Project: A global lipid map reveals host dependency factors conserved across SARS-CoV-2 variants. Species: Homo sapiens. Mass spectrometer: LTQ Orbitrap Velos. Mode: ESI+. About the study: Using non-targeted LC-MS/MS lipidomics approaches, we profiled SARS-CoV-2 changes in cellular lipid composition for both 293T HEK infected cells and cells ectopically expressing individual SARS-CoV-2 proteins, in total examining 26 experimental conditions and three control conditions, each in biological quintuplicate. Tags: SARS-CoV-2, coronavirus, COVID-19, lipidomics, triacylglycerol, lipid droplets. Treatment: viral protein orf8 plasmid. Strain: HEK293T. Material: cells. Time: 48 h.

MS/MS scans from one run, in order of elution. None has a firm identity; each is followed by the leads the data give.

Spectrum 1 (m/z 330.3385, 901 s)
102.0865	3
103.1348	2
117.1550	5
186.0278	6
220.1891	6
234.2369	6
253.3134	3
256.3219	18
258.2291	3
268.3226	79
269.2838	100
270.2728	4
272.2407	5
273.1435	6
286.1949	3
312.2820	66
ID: Tentative composition C20H44NO2+.

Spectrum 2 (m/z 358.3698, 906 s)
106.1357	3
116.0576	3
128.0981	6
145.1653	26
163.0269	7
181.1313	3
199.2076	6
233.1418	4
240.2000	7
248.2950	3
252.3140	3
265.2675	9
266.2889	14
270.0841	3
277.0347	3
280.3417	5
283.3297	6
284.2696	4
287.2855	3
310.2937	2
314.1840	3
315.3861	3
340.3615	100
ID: Tentative composition C22H48NO2+.

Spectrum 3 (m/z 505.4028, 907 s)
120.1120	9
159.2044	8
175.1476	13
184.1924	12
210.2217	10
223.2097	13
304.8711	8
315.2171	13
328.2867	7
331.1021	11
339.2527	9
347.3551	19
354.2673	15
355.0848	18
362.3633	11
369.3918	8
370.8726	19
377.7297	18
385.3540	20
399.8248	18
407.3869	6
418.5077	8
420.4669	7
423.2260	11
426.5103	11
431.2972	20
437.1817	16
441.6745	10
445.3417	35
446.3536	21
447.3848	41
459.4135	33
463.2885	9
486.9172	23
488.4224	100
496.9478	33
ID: Tentative composition C30H53N2O4+. This scan alone may not settle the call. Much of the strong signal is not assigned to this ion.

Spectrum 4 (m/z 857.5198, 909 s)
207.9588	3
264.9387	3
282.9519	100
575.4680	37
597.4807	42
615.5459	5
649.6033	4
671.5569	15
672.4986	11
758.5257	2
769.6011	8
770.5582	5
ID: Tentative composition C43H79NaO13P+.

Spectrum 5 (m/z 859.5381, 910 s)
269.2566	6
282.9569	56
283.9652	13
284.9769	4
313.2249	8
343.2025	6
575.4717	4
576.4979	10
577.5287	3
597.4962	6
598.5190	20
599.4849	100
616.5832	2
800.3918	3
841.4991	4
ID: Tentative composition C50H76NaO10+. This scan alone may not settle the call. Confidence 0.84.

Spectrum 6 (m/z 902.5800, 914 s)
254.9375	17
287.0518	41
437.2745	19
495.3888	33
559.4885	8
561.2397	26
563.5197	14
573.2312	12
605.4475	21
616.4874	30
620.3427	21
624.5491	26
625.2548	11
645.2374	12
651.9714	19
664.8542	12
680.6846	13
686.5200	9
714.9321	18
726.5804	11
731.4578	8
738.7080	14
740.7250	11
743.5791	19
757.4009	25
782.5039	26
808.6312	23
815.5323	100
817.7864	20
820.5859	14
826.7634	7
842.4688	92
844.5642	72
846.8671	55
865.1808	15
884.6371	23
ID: Tentative composition C47H85NO13P+.

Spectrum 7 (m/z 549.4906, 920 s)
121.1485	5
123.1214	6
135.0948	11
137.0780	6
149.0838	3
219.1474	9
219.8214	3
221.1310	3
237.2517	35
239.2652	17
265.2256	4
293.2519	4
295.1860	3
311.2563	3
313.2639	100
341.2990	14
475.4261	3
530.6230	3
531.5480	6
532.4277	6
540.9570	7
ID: Composition C35H65O4+; not identified further. This scan alone may not settle the call. Much of the strong signal is not assigned to this ion.

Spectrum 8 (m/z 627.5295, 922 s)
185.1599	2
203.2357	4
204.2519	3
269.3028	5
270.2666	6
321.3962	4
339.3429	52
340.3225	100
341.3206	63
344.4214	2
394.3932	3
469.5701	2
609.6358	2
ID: Tentative composition C41H69O4+. What was isolated is the M+2 isotope of that ion.

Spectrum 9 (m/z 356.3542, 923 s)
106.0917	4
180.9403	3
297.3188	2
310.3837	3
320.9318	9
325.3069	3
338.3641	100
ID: Composition C22H46NO2+; not identified further. Much of the strong signal is not assigned to this ion.

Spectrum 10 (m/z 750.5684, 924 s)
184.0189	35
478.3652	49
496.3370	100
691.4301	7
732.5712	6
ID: Tentative composition C40H81NO9P+. This scan alone may not settle the call.

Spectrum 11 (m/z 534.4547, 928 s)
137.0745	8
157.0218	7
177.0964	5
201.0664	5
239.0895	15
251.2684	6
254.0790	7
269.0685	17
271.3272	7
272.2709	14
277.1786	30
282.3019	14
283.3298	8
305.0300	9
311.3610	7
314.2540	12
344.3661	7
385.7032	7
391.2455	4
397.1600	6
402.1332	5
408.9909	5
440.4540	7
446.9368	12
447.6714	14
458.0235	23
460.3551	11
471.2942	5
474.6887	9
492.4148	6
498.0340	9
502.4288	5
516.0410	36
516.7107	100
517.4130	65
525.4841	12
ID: Tentative composition C33H60NO4+. Much of the strong signal is not assigned to this ion.

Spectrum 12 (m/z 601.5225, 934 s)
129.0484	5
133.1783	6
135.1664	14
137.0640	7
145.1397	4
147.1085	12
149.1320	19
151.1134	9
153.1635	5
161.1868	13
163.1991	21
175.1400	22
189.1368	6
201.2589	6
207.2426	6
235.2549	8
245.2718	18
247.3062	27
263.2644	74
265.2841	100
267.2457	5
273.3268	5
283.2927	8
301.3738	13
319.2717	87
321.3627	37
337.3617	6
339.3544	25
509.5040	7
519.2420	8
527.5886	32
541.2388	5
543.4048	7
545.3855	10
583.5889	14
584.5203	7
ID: Tentative composition C39H69O4+. This scan alone may not settle the call. Much of the strong signal is not assigned to this ion.

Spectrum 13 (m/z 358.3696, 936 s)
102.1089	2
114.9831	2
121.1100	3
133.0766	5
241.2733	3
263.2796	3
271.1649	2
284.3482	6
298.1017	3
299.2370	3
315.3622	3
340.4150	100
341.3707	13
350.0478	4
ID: Tentative composition C22H48NO2+.

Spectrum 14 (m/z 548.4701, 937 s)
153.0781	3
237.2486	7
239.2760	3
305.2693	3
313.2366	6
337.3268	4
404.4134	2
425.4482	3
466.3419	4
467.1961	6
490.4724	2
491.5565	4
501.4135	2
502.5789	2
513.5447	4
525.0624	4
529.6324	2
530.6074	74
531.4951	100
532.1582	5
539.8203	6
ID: Tentative composition C34H62NO4+. This scan alone may not settle the call. Much of the strong signal is not assigned to this ion.

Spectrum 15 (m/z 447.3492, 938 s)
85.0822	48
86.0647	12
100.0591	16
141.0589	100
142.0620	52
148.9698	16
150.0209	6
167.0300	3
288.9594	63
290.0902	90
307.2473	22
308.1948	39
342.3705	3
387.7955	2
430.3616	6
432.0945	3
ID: Tentative composition C28H47O4+. This scan alone may not settle the call. Much of the strong signal is not assigned to this ion.

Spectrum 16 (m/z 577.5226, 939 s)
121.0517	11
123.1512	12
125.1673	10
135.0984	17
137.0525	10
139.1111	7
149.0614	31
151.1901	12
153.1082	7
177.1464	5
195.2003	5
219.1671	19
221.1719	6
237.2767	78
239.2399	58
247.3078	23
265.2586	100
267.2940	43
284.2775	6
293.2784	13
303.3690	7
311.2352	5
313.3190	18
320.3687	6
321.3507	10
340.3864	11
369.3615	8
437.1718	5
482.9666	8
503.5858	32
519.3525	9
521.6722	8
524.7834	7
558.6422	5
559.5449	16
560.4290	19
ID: Tentative composition C37H69O4+. Much of the strong signal is not assigned to this ion.
